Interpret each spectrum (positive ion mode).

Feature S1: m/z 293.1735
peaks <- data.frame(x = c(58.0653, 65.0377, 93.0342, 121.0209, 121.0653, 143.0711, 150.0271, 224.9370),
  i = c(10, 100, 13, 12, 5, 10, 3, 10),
  assignment = c(NA, "C5H5+", "C6H5O+", NA, "C8H9O+", "C7H11O3+", NA, NA))
Call: Likely formula C17H24O4 ([M+H]+, ion C17H25O4+). Estimated probability 0.80. Retention 9.6 min.
Ranked candidates for C17H24O4 [M+H]+: 1-O-butyl 2-O-pentyl benzene-1,2-dicarboxylate, CCCCCOC(=O)c1ccccc1C(=O)OCCCC, p=16%; monoisononyl phthalate, CC(C)CCCCCCOC(=O)c1ccccc1C(=O)O, p=13%; 1-O-butyl 2-O-(3-methylbutyl) benzene-1,2-dicarboxylate, CCCCOC(=O)c1ccccc1C(=O)OCCC(C)C, p=5%; something else, p=66%

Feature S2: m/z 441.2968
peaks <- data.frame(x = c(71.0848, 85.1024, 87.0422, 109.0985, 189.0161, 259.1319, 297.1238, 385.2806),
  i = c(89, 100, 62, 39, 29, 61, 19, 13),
  assignment = c("C5H11+", NA, NA, NA, "C8H6NaO4+", "C16H19O3+", NA, NA))
Call: Likely formula C26H42O4 ([M+Na]+, ion C26H42NaO4+). This scan alone may not settle the call. Estimated probability 0.76. Retention 9.6 min.
Ranked candidates for C26H42O4 [M+Na]+: Diisononyl phthalate, CC(C)CCCCCCOC(=O)c1ccccc1C(=O)OCCCCCCC(C)C, p=35%; bis(2-ethylheptyl) benzene-1,2-dicarboxylate, CCCCCC(CC)COC(=O)c1ccccc1C(=O)OCC(CC)CCCCC, p=6%; Bis(3,5,5-trimethylhexyl) phthalate, CC(CCOC(=O)c1ccccc1C(=O)OCCC(C)CC(C)(C)C)CC(C)(C)C, p=6%; something else, p=53%

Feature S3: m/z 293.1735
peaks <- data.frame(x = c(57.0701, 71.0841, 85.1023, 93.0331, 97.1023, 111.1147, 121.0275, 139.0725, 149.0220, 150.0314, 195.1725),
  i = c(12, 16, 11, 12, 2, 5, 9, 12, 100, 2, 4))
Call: Ion formula C17H25O4+; adduct and structure open. This scan alone may not settle the call. Retention 9.6 min.

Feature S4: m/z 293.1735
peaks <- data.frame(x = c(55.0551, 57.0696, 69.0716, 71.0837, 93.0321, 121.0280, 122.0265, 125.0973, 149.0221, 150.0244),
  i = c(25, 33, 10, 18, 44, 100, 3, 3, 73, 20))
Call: Ion formula C17H25O4+; adduct and structure open. This scan alone may not settle the call. Retention 9.6 min.

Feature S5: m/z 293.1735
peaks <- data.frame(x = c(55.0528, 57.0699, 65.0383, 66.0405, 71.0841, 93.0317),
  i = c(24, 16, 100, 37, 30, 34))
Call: Ion formula probably C17H25O4+. This scan alone may not settle the call. Retention 9.6 min.

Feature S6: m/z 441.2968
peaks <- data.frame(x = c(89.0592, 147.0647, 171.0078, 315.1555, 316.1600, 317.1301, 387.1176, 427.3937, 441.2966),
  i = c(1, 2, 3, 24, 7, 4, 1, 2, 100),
  assignment = c(NA, "C6H11O4+", NA, "C17H24NaO4+", NA, NA, NA, NA, "C26H42NaO4+ precursor"))
Call: [M+Na]+ of C26H42O4; a weak lead is Diisononyl phthalate, CC(C)CCCCCCOC(=O)c1ccccc1C(=O)OCCCCCCC(C)C or something close to it. Estimated probability 0.50. Retention 9.6 min.
Ranked candidates for C26H42O4 [M+Na]+: Diisononyl phthalate, CC(C)CCCCCCOC(=O)c1ccccc1C(=O)OCCCCCCC(C)C, p=50%; Bis(3,5,5-trimethylhexyl) phthalate, CC(CCOC(=O)c1ccccc1C(=O)OCCC(C)CC(C)(C)C)CC(C)(C)C, p=12%; bis(2,4-dimethylheptyl) benzene-1,2-dicarboxylate, CCCC(C)CC(C)COC(=O)c1ccccc1C(=O)OCC(C)CC(C)CCC, p=8%; Dinonyl phthalate, CCCCCCCCCOC(=O)c1ccccc1C(=O)OCCCCCCCCC, p=5%; Di(2,6-dimethyl-4-heptyl) phthalate, CC(C)CC(CC(C)C)OC(=O)c1ccccc1C(=O)OC(CC(C)C)CC(C)C, p=4%; something else, p=21%

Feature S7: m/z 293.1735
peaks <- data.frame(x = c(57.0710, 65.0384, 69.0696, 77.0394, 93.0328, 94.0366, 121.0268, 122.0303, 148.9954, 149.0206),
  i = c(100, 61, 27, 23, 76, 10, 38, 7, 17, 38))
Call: Ion formula C17H25O4+; adduct and structure open. This scan alone may not settle the call. Retention 9.6 min.

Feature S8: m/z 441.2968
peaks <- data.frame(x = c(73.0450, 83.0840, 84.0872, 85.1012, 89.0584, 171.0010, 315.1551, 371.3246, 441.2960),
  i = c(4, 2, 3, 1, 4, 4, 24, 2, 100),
  assignment = c(NA, NA, NA, "C6H13+", NA, NA, "C17H24NaO4+", NA, "C26H42NaO4+ precursor"))
Call: [M+Na]+ of C26H42O4; a weak lead is Diisononyl phthalate, CC(C)CCCCCCOC(=O)c1ccccc1C(=O)OCCCCCCC(C)C or something close to it. This scan alone may not settle the call. Estimated probability 0.69. Retention 9.6 min.
Ranked candidates for C26H42O4 [M+Na]+: Diisononyl phthalate, CC(C)CCCCCCOC(=O)c1ccccc1C(=O)OCCCCCCC(C)C, p=46%; Bis(3,5,5-trimethylhexyl) phthalate, CC(CCOC(=O)c1ccccc1C(=O)OCCC(C)CC(C)(C)C)CC(C)(C)C, p=11%; bis(2,4-dimethylheptyl) benzene-1,2-dicarboxylate, CCCC(C)CC(C)COC(=O)c1ccccc1C(=O)OCC(C)CC(C)CCC, p=7%; Dinonyl phthalate, CCCCCCCCCOC(=O)c1ccccc1C(=O)OCCCCCCCCC, p=5%; Di(2,6-dimethyl-4-heptyl) phthalate, CC(C)CC(CC(C)C)OC(=O)c1ccccc1C(=O)OC(CC(C)C)CC(C)C, p=4%; something else, p=27%

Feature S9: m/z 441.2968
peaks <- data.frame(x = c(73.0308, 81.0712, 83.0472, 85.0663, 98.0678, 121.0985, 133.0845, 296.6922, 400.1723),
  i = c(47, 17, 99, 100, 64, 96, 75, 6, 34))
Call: Ion formula probably C26H42NaO4+. Retention 9.6 min.

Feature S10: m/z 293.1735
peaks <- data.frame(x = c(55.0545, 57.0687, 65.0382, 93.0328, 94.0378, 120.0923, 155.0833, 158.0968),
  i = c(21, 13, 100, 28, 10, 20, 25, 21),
  assignment = c("C4H7+", NA, "C5H5+", "C6H5O+", NA, "C9H12+•", NA, NA))
Call: Ion formula C17H25O4+; adduct and structure open. This scan alone may not settle the call. Estimated probability 0.91. Retention 9.6 min.
Ranked candidates for C17H24O4 [M+H]+: monoisononyl phthalate, CC(C)CCCCCCOC(=O)c1ccccc1C(=O)O, p=13%; 2-(6-methyloctoxycarbonyl)benzoic acid, CCC(C)CCCCCOC(=O)c1ccccc1C(=O)O, p=11%; 2-(4-methyloctoxycarbonyl)benzoic acid, CCCCC(C)CCCOC(=O)c1ccccc1C(=O)O, p=6%; 2-(2-propylhexoxycarbonyl)benzoic acid, CCCCC(CCC)COC(=O)c1ccccc1C(=O)O, p=5%; 2-nonoxycarbonylbenzoic acid, CCCCCCCCCOC(=O)c1ccccc1C(=O)O, p=3%; something else, p=62%

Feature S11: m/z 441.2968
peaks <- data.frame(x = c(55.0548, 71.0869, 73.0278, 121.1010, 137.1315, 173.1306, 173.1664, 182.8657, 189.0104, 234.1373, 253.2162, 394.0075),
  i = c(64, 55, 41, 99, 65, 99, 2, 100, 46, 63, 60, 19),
  assignment = c("C4H7+", NA, "C3H5O2+", "C9H13+", "C10H17+", NA, NA, NA, NA, NA, "C16H29O2+", NA))
Call: Ion formula C26H42NaO4+; adduct and structure open. Likely class: Benzene and substituted derivatives. This scan alone may not settle the call. Estimated probability 0.92. Retention 9.6 min.
Ranked candidates for C26H42O4 [M+Na]+: Diisononyl phthalate, CC(C)CCCCCCOC(=O)c1ccccc1C(=O)OCCCCCCC(C)C, p=37%; Dinonyl phthalate, CCCCCCCCCOC(=O)c1ccccc1C(=O)OCCCCCCCCC, p=5%; CCCCCCCCCOC(=O)c1ccccc1C(=O)OCC(C)CCC(C)CC, p=4%; CCCCC(CC)CCOC(=O)c1ccccc1C(=O)OCC(C)CCC(C)CC, p=3%; 2-O-(4-methyloctyl) 1-O-nonyl benzene-1,2-dicarboxylate, CCCCCCCCCOC(=O)c1ccccc1C(=O)OCCCC(C)CCCC, p=3%; something else, p=48%

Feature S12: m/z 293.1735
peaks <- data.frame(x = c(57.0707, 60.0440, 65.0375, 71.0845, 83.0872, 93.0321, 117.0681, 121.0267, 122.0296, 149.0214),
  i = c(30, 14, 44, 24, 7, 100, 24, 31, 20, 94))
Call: Ion formula probably C17H25O4+. This scan alone may not settle the call. Retention 9.6 min.

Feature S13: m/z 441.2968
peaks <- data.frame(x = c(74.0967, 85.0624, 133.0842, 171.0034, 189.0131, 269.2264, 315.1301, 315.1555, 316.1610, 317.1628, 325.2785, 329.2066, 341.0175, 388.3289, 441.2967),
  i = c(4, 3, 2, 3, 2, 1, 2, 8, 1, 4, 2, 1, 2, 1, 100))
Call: [M+Na]+ of C26H42O4; a weak lead is Diisononyl phthalate, CC(C)CCCCCCOC(=O)c1ccccc1C(=O)OCCCCCCC(C)C or something close to it. Retention 9.7 min.

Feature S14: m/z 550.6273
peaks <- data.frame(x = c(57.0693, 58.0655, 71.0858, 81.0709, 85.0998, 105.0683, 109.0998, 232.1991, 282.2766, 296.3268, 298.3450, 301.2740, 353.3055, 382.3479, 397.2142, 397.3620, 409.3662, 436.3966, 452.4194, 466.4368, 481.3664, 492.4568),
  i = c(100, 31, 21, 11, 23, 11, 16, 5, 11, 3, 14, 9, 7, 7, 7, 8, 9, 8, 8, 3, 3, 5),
  assignment = c("C4H9+", "C3H8N+", "C5H11+", NA, NA, NA, NA, NA, NA, NA, "C20H44N+", NA, NA, NA, NA, NA, NA, NA, NA, NA, NA, NA))
Call: Ion formula probably C38H80N+. Likely class: Organonitrogen compounds. Estimated probability 0.85. Retention 9.7 min.

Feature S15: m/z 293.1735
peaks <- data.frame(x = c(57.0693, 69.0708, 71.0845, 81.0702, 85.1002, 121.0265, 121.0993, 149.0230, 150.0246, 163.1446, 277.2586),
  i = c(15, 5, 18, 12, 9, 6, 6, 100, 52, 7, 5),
  assignment = c("C4H9+", NA, "C5H11+", "C6H9+", "C6H13+", NA, NA, "C8H5O3+", NA, NA, NA))
Call: Likely formula C17H24O4 ([M+H]+, ion C17H25O4+). Likely class: Benzene and substituted derivatives. This scan alone may not settle the call. Estimated probability 0.89. Retention 9.7 min.
Ranked candidates for C17H24O4 [M+H]+: monoisononyl phthalate, CC(C)CCCCCCOC(=O)c1ccccc1C(=O)O, p=11%; 1-O-butyl 2-O-pentyl benzene-1,2-dicarboxylate, CCCCCOC(=O)c1ccccc1C(=O)OCCCC, p=6%; 2-nonoxycarbonylbenzoic acid, CCCCCCCCCOC(=O)c1ccccc1C(=O)O, p=3%; something else, p=80%

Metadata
Organism or sample type: Tunicata
Instrument: 6545 Q-TOF LC/MS
Preparation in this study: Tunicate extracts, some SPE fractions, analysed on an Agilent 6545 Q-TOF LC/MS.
Method: Agilent 6545 Q-TOF LC/MS
Material: tunicate
Data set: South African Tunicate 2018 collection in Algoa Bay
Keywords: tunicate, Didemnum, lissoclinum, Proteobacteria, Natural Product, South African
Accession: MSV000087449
